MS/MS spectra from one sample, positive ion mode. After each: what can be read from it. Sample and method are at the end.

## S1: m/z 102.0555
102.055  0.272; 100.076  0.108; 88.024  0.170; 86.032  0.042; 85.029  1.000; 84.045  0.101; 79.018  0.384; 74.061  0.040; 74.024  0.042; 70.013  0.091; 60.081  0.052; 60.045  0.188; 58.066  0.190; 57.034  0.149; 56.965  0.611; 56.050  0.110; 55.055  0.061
Ion formula probably C4H8NO2+. Elutes at 1.9 min.
Peak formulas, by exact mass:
m/z 56.050 C3H6N+ (loss of CH2O2)
m/z 57.034 C3H5O+ (loss of CH3NO)
m/z 58.066 C3H8N+ (loss of CO2)
m/z 60.045 C2H6NO+ (loss of C2H2O)
m/z 74.024 C2H4NO2+ (loss of C2H4)
m/z 74.061 C3H8NO+ (loss of CO)
m/z 84.045 C4H6NO+ (loss of H2O)
m/z 85.029 C4H5O2+ (loss of NH3)
m/z 102.055 C4H8NO2+ precursor

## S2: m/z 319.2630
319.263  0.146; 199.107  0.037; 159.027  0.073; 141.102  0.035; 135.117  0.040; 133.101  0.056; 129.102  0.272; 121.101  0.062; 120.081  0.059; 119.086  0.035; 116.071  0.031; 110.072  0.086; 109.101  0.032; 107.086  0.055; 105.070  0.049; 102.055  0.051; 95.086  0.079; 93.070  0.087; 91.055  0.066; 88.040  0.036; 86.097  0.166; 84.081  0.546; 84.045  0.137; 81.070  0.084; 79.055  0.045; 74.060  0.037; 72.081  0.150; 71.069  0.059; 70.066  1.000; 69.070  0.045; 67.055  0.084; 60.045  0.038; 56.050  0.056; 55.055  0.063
Low-mass fragments fit 133.101 C10H13+, 121.101 C9H13+, 107.086 C8H11+, 102.055 C4H8NO2+, 95.086 C7H11+, 93.070 C7H9+, 91.055 C7H7+, 86.097 C5H12N+, 84.081 C5H10N+, 84.045 C4H6NO+, 81.070 C6H9+, 72.081 C4H10N+, 70.066 C4H8N+, 67.055 C5H7+, 56.050 C3H6N+, 55.055 C4H7+. Often a marker: 86.097 (leucine or isoleucine immonium), 84.081 (lysine or pipecolate immonium), 70.066 (proline immonium); isomers are possible. No formula scored well. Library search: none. Elutes at 2.0 min.

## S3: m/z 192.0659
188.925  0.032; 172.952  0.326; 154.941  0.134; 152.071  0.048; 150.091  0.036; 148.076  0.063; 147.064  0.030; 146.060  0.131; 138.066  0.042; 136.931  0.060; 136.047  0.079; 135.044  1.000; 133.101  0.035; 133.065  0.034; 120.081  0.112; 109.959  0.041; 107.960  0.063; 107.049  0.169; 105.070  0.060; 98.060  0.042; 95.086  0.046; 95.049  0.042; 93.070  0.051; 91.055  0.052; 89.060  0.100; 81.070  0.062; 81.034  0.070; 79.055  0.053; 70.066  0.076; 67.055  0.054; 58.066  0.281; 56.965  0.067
Ion C10H10NO3+, likely [M+H]+ of C10H9NO3; structure open. This scan alone may not settle the call. Elutes at 2.0 min.
Peak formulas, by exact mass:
m/z 67.055 C5H7+ (loss of C5H3NO3)
m/z 79.055 C6H7+ (loss of C4H3NO3)
m/z 81.034 C5H5O+ (loss of C5H5NO2)
m/z 91.055 C7H7+ (loss of C3H3NO3)
m/z 93.070 C7H9+ (loss of C3HNO3)
m/z 95.049 C6H7O+ (loss of C4H3NO2)
m/z 105.070 C8H9+ (loss of C2HNO3)
m/z 107.049 C7H7O+ (loss of C3H3NO2)
m/z 120.081 C8H10N+ (loss of C2O3)
m/z 135.044 C8H7O2+ (loss of C2H3NO)
m/z 146.060 C9H8NO+ (loss of CH2O2)
m/z 148.076 C9H10NO+ (loss of CO2)
Chance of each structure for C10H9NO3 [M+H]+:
5-hydroxyindole-3-acetic acid, O=C(O)Cc1c[nH]c2ccc(O)cc12 0.42
other 0.58

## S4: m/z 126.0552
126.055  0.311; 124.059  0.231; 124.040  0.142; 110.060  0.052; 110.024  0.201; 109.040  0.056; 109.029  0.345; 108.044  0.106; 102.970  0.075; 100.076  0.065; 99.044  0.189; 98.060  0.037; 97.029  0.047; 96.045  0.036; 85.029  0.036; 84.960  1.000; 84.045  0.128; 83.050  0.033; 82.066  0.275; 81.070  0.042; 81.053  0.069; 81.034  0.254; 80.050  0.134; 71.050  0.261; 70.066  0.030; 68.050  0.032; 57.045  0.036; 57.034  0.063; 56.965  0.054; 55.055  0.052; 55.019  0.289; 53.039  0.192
Ion formula probably C6H8NO2+. Elutes at 1.9 min.
Peak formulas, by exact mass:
m/z 53.039 C4H5+ (loss of C2H3NO2)
m/z 55.019 C3H3O+ (loss of C3H5NO)
m/z 55.055 C4H7+ (loss of C2HNO2)
m/z 57.034 C3H5O+ (loss of C3H3NO)
m/z 71.050 C4H7O+ (loss of C2HNO)
m/z 80.050 C5H6N+ (loss of CH2O2)
m/z 81.034 C5H5O+ (loss of CH3NO)
m/z 82.066 C5H8N+ (loss of CO2)
m/z 84.045 C4H6NO+ (loss of C2H2O)
m/z 97.029 C5H5O2+ (loss of CH3N)
m/z 99.044 C5H7O2+ (loss of HCN)
m/z 108.044 C6H6NO+ (loss of H2O)
m/z 109.029 C6H5O2+ (loss of NH3)
m/z 110.024 C5H4NO2+ (loss of CH4)
m/z 126.055 C6H8NO2+ precursor

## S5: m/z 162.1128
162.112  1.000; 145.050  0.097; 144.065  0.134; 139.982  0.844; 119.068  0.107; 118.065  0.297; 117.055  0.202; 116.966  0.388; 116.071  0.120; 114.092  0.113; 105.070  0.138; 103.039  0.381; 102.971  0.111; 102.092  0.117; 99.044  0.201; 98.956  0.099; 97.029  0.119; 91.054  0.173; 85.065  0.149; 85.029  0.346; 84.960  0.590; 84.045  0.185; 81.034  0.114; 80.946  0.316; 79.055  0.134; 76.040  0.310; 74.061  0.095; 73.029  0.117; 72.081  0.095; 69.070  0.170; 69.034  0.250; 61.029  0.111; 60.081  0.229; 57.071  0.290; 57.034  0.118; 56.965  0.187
Ion formula probably C7H16NO3+. This scan alone may not settle the call. Elutes at 2.0 min.
Peak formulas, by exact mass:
m/z 57.034 C3H5O+ (loss of C4H11NO2)
m/z 57.071 C4H9+ (loss of C3H7NO3)
m/z 60.081 C3H10N+ (loss of C4H6O3)
m/z 61.029 C2H5O2+ (loss of C5H11NO)
m/z 69.034 C4H5O+ (loss of C3H11NO2)
m/z 69.070 C5H9+ (loss of C2H7NO3)
m/z 72.081 C4H10N+ (loss of C3H6O3)
m/z 73.029 C3H5O2+ (loss of C4H11NO)
m/z 74.061 C3H8NO+ (loss of C4H8O2)
m/z 76.040 C2H6NO2+ (loss of C5H10O)
m/z 79.055 C6H7+ (loss of CH9NO3)
m/z 81.034 C5H5O+ (loss of C2H11NO2)
m/z 84.045 C4H6NO+ (loss of C3H10O2)
m/z 85.029 C4H5O2+ (loss of C3H11NO)
m/z 85.065 C5H9O+ (loss of C2H7NO2)
m/z 91.054 C7H7+ (loss of H9NO3)
m/z 99.044 C5H7O2+ (loss of C2H9NO)
m/z 102.092 C5H12NO+ (loss of C2H4O2)
m/z 103.039 C4H7O3+ (loss of C3H9N)
m/z 114.092 C6H12NO+ (loss of CH4O2)
m/z 116.071 C5H10NO2+ (loss of C2H6O)
m/z 117.055 C5H9O3+ (loss of C2H7N)
m/z 162.112 C7H16NO3+ precursor

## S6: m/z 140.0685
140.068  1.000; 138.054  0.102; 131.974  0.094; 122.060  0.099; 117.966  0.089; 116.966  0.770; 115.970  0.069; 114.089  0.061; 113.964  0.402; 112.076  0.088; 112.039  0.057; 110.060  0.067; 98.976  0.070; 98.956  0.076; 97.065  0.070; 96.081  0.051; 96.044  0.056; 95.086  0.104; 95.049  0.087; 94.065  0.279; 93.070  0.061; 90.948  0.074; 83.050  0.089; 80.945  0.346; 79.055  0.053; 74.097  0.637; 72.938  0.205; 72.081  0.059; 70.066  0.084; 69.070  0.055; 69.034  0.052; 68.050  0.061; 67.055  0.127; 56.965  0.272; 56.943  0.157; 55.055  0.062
Likely inorganic or metal-containing ion. Elutes at 2.0 min.

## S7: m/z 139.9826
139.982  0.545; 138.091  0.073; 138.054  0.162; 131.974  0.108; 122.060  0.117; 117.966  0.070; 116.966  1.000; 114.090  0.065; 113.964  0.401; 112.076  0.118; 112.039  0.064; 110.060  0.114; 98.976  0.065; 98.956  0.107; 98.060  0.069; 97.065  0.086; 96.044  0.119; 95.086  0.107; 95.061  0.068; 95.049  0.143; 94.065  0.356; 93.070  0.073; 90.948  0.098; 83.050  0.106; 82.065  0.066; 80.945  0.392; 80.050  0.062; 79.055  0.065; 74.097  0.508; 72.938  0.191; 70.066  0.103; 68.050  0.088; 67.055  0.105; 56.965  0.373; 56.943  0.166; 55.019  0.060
Likely inorganic or metal-containing ion. Elutes at 2.0 min.

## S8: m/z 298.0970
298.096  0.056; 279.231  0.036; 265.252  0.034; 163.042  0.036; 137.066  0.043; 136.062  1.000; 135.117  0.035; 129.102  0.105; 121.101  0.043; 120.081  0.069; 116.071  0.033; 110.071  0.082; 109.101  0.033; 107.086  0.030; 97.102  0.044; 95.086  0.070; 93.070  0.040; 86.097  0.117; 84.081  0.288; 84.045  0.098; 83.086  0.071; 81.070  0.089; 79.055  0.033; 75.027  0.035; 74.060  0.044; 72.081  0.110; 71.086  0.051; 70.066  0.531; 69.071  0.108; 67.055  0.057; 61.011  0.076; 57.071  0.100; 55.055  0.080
Likely 5'-methylthioadenosine, CSCC1OC(n2cnc3c(N)ncnc32)C(O)C1O (C11H15N5O3S, [M+H]+). Likely class: 5'-deoxyribonucleosides. Elutes at 2.0 min.
Peak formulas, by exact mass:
m/z 55.055 C4H7+
m/z 57.071 C4H9+
m/z 61.011 C2H5S+
m/z 67.055 C5H7+
m/z 69.071 C5H9+
m/z 70.066 C4H8N+
m/z 71.086 C5H11+
m/z 72.081 C4H10N+
m/z 74.060 C3H8NO+
m/z 81.070 C6H9+
m/z 83.086 C6H11+
m/z 84.045 C4H6NO+
m/z 84.081 C5H10N+
m/z 86.097 C5H12N+
m/z 93.070 C7H9+
m/z 95.086 C7H11+
m/z 97.102 C7H13+
m/z 110.071 C5H8N3+ (loss of C6H8N2O3S)
m/z 120.081 C8H10N+ (loss of C3H6N4O3S)
m/z 129.102 C6H13N2O+ (loss of C5H3N3O2S)
m/z 136.062 C5H6N5+ protonated adenine
m/z 298.096 C11H16N5O3S+ precursor
Chance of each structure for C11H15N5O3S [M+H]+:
5'-methylthioadenosine, CSCC1OC(n2cnc3c(N)ncnc32)C(O)C1O 0.80
other 0.20

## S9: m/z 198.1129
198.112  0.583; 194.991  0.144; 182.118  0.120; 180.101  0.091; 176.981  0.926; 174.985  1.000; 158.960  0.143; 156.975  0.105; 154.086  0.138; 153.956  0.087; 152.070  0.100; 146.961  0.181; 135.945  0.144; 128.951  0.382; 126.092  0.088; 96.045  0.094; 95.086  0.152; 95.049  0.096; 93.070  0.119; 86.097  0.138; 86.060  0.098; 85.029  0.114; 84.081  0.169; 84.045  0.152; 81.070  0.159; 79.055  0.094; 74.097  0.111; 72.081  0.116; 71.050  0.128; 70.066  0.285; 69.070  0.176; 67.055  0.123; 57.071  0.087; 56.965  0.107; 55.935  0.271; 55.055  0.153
Ion formula C10H16NO3+; adduct and structure open. Some main peaks are unassigned, so the spectrum may be mixed. Elutes at 2.0 min.

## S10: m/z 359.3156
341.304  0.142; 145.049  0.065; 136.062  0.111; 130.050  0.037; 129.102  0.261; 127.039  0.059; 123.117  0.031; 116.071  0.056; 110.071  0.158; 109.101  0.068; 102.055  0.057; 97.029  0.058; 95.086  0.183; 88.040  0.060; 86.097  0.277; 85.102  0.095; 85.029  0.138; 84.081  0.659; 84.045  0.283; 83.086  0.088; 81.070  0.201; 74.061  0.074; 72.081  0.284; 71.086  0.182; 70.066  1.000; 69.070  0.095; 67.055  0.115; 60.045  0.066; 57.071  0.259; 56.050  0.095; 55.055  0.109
Low-mass fragments fit 127.039 C6H7O3+, 116.071 C5H10NO2+, 110.071 C5H8N3+, 109.101 C8H13+, 102.055 C4H8NO2+, 97.029 C5H5O2+, 95.086 C7H11+, 88.040 C3H6NO2+, 86.097 C5H12N+, 85.102 C6H13+, 85.029 C4H5O2+, 84.081 C5H10N+, 84.045 C4H6NO+, 83.086 C6H11+, 81.070 C6H9+, 74.061 C3H8NO+, 72.081 C4H10N+, 71.086 C5H11+, 70.066 C4H8N+, 69.070 C5H9+, 67.055 C5H7+, 60.045 C2H6NO+, 57.071 C4H9+, 56.050 C3H6N+, 55.055 C4H7+. Often a marker: 110.071 (histidine immonium), 86.097 (leucine or isoleucine immonium), 84.081 (lysine or pipecolate immonium); isomers are possible. No formula scored well. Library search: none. Elutes at 1.9 min.

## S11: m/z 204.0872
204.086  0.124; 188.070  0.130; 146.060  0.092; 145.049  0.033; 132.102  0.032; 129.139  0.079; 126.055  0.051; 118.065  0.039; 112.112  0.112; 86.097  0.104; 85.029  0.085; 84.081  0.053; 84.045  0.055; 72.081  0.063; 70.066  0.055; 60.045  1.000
Ion formula probably C8H14NO5+. This scan alone may not settle the call. Elutes at 2.0 min.
Peak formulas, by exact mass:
m/z 60.045 C2H6NO+ (loss of C6H8O4)
m/z 70.066 C4H8N+ (loss of C4H6O5)
m/z 72.081 C4H10N+ (loss of C4H4O5)
m/z 84.045 C4H6NO+ (loss of C4H8O4)
m/z 84.081 C5H10N+ (loss of C3H4O5)
m/z 85.029 C4H5O2+ (loss of C4H9NO3)
m/z 86.097 C5H12N+ (loss of C3H2O5)
m/z 126.055 C6H8NO2+ (loss of C2H6O3)
m/z 204.086 C8H14NO5+ precursor

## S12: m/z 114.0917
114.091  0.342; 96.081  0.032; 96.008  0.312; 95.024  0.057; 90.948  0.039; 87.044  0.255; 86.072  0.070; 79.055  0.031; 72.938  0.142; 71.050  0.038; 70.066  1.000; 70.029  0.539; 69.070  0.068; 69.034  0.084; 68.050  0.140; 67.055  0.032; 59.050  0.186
Ion C6H12NO+, likely [M+H]+ of C6H11NO; structure open. Elutes at 1.9 min.
Peak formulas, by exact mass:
m/z 59.050 C3H7O+ (loss of C3H5N)
m/z 68.050 C4H6N+ (loss of C2H6O)
m/z 69.034 C4H5O+ (loss of C2H7N)
m/z 69.070 C5H9+ (loss of CH3NO)
m/z 70.029 C3H4NO+ (loss of C3H8)
m/z 70.066 C4H8N+ (loss of C2H4O)
m/z 114.091 C6H12NO+ precursor

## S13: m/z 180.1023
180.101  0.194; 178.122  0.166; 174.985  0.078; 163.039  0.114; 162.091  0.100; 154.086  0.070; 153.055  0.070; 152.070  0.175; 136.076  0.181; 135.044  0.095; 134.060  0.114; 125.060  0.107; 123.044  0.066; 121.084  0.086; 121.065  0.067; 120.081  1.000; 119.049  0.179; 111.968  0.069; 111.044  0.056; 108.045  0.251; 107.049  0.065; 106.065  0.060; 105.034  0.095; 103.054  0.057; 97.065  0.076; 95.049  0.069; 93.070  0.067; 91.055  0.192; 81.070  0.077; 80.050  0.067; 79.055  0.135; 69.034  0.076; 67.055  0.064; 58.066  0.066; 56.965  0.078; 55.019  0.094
Ion C10H14NO2+, likely [M+H]+ of C10H13NO2; structure open. Elutes at 2.0 min.
Peak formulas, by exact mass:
m/z 55.019 C3H3O+ (loss of C7H11NO)
m/z 58.066 C3H8N+ (loss of C7H6O2)
m/z 67.055 C5H7+ (loss of C5H7NO2)
m/z 69.034 C4H5O+ (loss of C6H9NO)
m/z 79.055 C6H7+ (loss of C4H7NO2)
m/z 80.050 C5H6N+ (loss of C5H8O2)
m/z 81.070 C6H9+ (loss of C4H5NO2)
m/z 91.055 C7H7+ (loss of C3H7NO2)
m/z 93.070 C7H9+ (loss of C3H5NO2)
m/z 95.049 C6H7O+ (loss of C4H7NO)
m/z 97.065 C6H9O+ (loss of C4H5NO)
m/z 103.054 C8H7+ (loss of C2H7NO2)
m/z 105.034 C7H5O+ (loss of C3H9NO)
m/z 106.065 C7H8N+ (loss of C3H6O2)
m/z 107.049 C7H7O+ (loss of C3H7NO)
m/z 108.045 C6H6NO+ (loss of C4H8O)
m/z 111.044 C6H7O2+ (loss of C4H7N)
m/z 119.049 C8H7O+ (loss of C2H7NO)
m/z 120.081 C8H10N+ (loss of C2H4O2)
m/z 121.065 C8H9O+ (loss of C2H5NO)
m/z 123.044 C7H7O2+ (loss of C3H7N)
m/z 125.060 C7H9O2+ (loss of C3H5N)
m/z 134.060 C8H8NO+ (loss of C2H6O)
m/z 135.044 C8H7O2+ (loss of C2H7N)
m/z 136.076 C8H10NO+ (loss of C2H4O)
m/z 152.070 C8H10NO2+ (loss of C2H4)
m/z 154.086 C8H12NO2+ (loss of C2H2)
m/z 162.091 C10H12NO+ (loss of H2O)
m/z 180.101 C10H14NO2+ precursor
Chance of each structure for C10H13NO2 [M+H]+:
Methyl l-phenylalaninate, COC(=O)C(N)Cc1ccccc1 0.12
other 0.88

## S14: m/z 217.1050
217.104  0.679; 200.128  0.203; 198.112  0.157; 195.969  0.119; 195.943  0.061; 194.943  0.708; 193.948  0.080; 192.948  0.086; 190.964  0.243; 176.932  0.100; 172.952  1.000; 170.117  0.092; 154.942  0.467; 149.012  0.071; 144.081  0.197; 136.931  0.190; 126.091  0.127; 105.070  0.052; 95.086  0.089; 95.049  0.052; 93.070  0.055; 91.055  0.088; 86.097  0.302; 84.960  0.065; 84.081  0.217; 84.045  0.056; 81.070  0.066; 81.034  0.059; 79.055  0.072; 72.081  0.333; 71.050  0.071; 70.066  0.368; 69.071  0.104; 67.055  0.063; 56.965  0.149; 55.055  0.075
Likely inorganic or metal-containing ion. This scan alone may not settle the call. Elutes at 2.0 min.

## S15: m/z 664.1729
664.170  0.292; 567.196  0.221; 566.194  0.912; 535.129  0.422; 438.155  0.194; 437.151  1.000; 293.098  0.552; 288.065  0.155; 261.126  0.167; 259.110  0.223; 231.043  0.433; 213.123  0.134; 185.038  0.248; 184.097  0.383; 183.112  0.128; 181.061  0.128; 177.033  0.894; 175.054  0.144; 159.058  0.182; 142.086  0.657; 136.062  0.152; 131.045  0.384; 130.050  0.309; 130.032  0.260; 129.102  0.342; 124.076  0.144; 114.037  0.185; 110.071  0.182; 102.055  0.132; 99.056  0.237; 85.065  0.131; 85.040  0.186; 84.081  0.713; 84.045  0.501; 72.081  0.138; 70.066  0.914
Low-mass fragments fit 130.050 C5H8NO3+, 110.071 C5H8N3+, 102.055 C4H8NO2+, 99.056 C4H7N2O+, 85.065 C5H9O+, 85.040 C3H5N2O+, 84.081 C5H10N+, 84.045 C4H6NO+, 72.081 C4H10N+, 70.066 C4H8N+. Often a marker: 110.071 (histidine immonium), 84.081 (lysine or pipecolate immonium), 84.045 (glutamate or glutamine fragment); isomers are possible. No formula scored well. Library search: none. Elutes at 2.0 min.

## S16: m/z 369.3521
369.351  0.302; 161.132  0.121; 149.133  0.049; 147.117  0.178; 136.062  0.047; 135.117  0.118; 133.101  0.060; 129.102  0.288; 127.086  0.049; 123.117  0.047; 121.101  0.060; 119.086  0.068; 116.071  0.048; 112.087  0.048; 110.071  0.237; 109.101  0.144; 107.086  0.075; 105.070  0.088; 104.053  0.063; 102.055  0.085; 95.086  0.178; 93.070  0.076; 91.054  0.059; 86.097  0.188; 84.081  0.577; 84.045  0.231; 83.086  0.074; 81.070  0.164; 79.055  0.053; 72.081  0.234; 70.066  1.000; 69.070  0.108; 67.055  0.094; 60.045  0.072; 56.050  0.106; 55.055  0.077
Low-mass fragments fit 161.132 C12H17+, 147.117 C11H15+, 135.117 C10H15+, 133.101 C10H13+, 121.101 C9H13+, 119.086 C9H11+, 110.071 C5H8N3+, 109.101 C8H13+, 107.086 C8H11+, 105.070 C8H9+, 102.055 C4H8NO2+, 95.086 C7H11+, 93.070 C7H9+, 91.054 C7H7+, 86.097 C5H12N+, 84.081 C5H10N+, 84.045 C4H6NO+, 83.086 C6H11+, 81.070 C6H9+, 79.055 C6H7+, 72.081 C4H10N+, 70.066 C4H8N+, 69.070 C5H9+, 67.055 C5H7+, 60.045 C2H6NO+, 56.050 C3H6N+, 55.055 C4H7+. Often a marker: 110.071 (histidine immonium), 86.097 (leucine or isoleucine immonium), 84.081 (lysine or pipecolate immonium); isomers are possible. No formula scored well. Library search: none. Elutes at 2.0 min.

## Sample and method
Species: Mus musculus
Mass spectrometer: Q Exactive Plus
Method: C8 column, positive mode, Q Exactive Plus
Health: acute Chagas disease
Treatment: infected, carnitine
Strain: C3H/HeJ
Material: liver
Time: 17 days after infection
Study: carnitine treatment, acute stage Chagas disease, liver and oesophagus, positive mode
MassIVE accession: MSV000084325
